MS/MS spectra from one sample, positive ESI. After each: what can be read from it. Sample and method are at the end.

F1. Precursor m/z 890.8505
strong (>30%): 591.5652 593.5851 [C39H77O3+] 617.5847 [C41H77O3+] 645.6194 [C43H81O3+]
medium (5-30%): 575.5021 577.5181 [C37H69O4+] 589.5419 603.5302 619.6017 [C41H79O3+] 873.8245 [C57H109O5+ (loss of NH3)]
weak (<5%): 59.0628 589.5693 589.5925 590.5270 592.5540 605.5403 647.6348 887.9742
What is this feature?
The ion is C57H112NO5+. Class: Glycerolipids. Estimated probability 0.99. Retention 11.3 min.

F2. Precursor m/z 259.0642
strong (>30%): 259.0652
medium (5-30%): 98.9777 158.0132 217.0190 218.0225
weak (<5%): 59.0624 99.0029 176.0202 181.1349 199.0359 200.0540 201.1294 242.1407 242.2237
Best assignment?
Likely iron adduct ion: FeC13H17NO+. Estimated probability 0.67. Retention 11.3 min.

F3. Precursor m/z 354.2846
strong (>30%): 103.0767 [C5H11O2+] 354.2865 [precursor]
medium (5-30%): 59.0513 175.1333 [C9H19O3+ (loss of C8H21NO3)]
weak (<5%): 87.0427 119.0732 163.1363 195.0366 233.9899 251.9651 260.0854 269.0158 273.2499 293.0108 294.1885 294.2079 319.2673 337.2585 [C17H37O6+ (loss of NH3)]
What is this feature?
Ion C17H40NO6+, likely [M+NH4]+ of C17H36O6; structure open. Class: Organooxygen compounds. This scan alone may not settle the call. Estimated probability 0.88. Retention 11.3 min.
Ranked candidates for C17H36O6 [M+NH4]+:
CCCCOCCOCCOCOCCOCCOCCCC: 0.38
not listed: 0.62

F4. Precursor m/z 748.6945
strong (>30%): 100.1128 748.6943 [precursor]
medium (5-30%): 319.1933 369.3519 [C27H45+] 370.3568
weak (<5%): 55.0564 83.0873 161.1367 260.2511 320.1953 379.2111 380.2195 713.6322 746.2969
What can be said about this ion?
Tentative composition C51H90NO2+. Estimated probability 0.43. Retention 10.8 min.

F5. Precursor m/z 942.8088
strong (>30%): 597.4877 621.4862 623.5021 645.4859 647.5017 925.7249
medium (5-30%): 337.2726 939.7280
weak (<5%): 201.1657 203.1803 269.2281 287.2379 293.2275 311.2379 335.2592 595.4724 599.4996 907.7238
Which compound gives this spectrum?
The ion is C57H109NNaO7+. Another ion of the same compound would help confirm this. Retention 9.8 min.

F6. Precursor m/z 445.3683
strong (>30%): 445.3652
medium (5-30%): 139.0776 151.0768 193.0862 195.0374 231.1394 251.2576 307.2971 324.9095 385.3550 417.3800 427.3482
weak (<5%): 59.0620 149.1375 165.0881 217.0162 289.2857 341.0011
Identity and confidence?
Tentative composition C29H49O3+. This scan alone may not settle the call. Retention 9.7 min.

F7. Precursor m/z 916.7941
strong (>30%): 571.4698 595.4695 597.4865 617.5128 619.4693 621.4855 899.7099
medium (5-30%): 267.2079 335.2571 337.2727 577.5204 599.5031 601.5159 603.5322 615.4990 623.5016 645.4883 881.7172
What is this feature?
The ion is C57H106NO7+. This scan alone may not settle the call. Retention 9.7 min.

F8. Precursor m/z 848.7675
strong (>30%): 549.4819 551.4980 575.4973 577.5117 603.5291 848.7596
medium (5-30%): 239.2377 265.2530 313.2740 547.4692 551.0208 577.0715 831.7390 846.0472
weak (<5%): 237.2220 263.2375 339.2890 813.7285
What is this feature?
Tentative composition C53H102NO6+. Another ion of the same compound would help confirm this. Retention 10.4 min.

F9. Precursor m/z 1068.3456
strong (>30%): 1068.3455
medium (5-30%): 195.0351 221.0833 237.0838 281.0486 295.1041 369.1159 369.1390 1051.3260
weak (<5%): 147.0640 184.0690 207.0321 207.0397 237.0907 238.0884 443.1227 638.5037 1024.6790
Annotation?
Reads as siloxane background ion. Estimated probability 0.95. Retention 10.2 min.

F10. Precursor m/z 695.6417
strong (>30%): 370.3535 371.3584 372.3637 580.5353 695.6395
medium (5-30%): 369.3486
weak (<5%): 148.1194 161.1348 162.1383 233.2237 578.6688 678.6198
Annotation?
Candidate ion formulas, none certain: C46H83N2O2+, score 0.12. Retention 10.9 min.

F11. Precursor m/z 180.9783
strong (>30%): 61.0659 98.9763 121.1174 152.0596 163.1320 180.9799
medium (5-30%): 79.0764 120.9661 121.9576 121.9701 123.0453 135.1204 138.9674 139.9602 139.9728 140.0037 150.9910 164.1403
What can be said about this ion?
Reads as inorganic or metal-containing ion. This scan alone may not settle the call. Estimated probability 0.77. Retention 11.3 min.

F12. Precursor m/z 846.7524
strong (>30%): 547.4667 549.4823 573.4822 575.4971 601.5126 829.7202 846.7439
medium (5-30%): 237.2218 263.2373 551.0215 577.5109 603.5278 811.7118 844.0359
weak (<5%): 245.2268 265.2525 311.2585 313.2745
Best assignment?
The ion is C53H100NO6+. Retention 10.2 min.

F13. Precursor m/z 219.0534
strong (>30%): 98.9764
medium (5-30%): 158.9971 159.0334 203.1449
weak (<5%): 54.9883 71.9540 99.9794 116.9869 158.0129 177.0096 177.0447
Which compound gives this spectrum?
Reads as metal adduct ion. Estimated probability 0.60. Retention 11.2 min.

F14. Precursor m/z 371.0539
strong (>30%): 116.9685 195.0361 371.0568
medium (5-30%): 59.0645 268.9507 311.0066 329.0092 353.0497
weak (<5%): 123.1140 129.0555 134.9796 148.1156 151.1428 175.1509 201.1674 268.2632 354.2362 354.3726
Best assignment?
Reads as metal adduct ion. This scan alone may not settle the call. Estimated probability 0.76. Retention 11.3 min.

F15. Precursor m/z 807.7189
strong (>30%): 807.7146 [precursor]
medium (5-30%): 59.0630
weak (<5%): 184.0762 [C12H10NO+] 493.4259 495.4380 [C31H59O4+] 519.4410 521.4513 [C28H61N2O6+] 547.4734 548.4702 [C34H62NO4+] 549.4877 550.4789 562.4810 [C35H64NO4+] 575.4995 [C32H67N2O6+] 603.5390 [C39H71O4+] 748.5691 789.7989 790.6806
What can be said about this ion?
Tentative composition C49H95N2O6+. Another ion of the same compound would help confirm this. Estimated probability 0.63. Retention 9.9 min.

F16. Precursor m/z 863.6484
strong (>30%): 863.6525 [precursor]
medium (5-30%): 575.5049 [C37H67O4+] 576.5033 604.5397
weak (<5%): 88.0769 547.4570 548.4708 549.4789 550.5015 563.4760 564.4700 574.4749 578.5080 601.5211 602.5222 603.5233 [C41H72K+] 603.5493 846.7385
Which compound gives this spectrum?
Tentative composition C53H92KO6+. Retention 9.9 min.

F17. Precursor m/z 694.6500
strong (>30%): 369.3497 [C27H45+] 579.5345
medium (5-30%): 694.6469 [precursor]
Identity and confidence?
Tentative composition C47H84NO2+. Class: Steroids and steroid derivatives. Estimated probability 0.78. Retention 11.1 min.

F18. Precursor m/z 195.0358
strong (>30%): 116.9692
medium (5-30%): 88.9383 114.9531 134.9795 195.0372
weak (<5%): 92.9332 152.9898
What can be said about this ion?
Reads as inorganic or metal-containing ion. Estimated probability 0.80. Retention 11.2 min.

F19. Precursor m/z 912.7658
strong (>30%): 601.5173 [C39H69O4+] 603.5327 [C39H71O4+] 895.7347 [C57H99O7+ (loss of NH3)] 912.7621 [precursor]
medium (5-30%): 577.5169 [C37H69O4+] 613.4808 [C39H65O5+] 625.5152 [C41H69O4+]
weak (<5%): 339.2902 575.5007 [C37H67O4+] 599.5003 [C39H67O4+] 615.4987 877.7170
Annotation?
Tentative composition C57H102NO7+. Retention 9.9 min.

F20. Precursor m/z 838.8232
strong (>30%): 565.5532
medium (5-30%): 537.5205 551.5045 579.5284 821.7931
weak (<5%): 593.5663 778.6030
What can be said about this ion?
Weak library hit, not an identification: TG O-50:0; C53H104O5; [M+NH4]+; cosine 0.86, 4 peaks. Retention 11.3 min.

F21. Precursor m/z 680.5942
strong (>30%): 369.3526 [C27H45+]
medium (5-30%): 295.2276 [C18H31O3+] 663.4508 663.5676 [C45H75O3+ (loss of NH3)] 680.5997 [precursor]
weak (<5%): 495.2621 551.3251 607.3851
What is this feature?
[M+NH4]+ of C45H74O3; a weak lead is CCCc1oc(CCCCCCCCC(=O)OC2CCC3(C)C(=CCC4C3CCC3(C)C(C(C)CCCC(C)C)CCC43)C2)c(C)c1C or something close to it. Class: Steroids and steroid derivatives. Estimated probability 0.52. Retention 10.1 min.

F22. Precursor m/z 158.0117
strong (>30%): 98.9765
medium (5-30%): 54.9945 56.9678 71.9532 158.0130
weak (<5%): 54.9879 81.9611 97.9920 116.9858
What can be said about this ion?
Reads as inorganic or metal-containing ion. Estimated probability 0.80. Retention 11.3 min.

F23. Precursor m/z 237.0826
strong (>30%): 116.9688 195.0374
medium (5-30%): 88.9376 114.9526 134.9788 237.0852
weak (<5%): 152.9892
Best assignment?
Likely calcium adduct ion: CaC8H21O3S+. Estimated probability 0.93. Retention 11.1 min.

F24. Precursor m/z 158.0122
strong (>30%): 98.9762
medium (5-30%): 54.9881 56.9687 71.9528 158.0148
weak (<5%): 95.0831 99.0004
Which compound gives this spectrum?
Reads as inorganic or metal-containing ion. Estimated probability 0.80. Retention 9.7 min.

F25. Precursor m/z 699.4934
strong (>30%): 699.4897 [precursor]
medium (5-30%): 579.5337 [C35H72NaO4+ (loss of C2HO4P)] 601.5153 [C37H70NaO4+ (loss of H3PO4)] 664.6310
weak (<5%): 195.0394 253.2518 [C17H33O+] 313.2778 314.2758 370.3603 426.3273 429.2361 429.2858 440.3688 447.2159 447.2472 [C20H41NaO7P+] 579.5715 599.5934 663.6320
Identity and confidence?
Ion C37H73NaO8P+, likely [M+Na]+ of C37H73O8P; structure open. Class: Glycerophospholipids. Estimated probability 0.93. Retention 9.7 min.

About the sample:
Species: Homo sapiens
Material: fasted plasma
Method: positive mode QTOF
Clinical group: bipolar disorder (type I)
Study: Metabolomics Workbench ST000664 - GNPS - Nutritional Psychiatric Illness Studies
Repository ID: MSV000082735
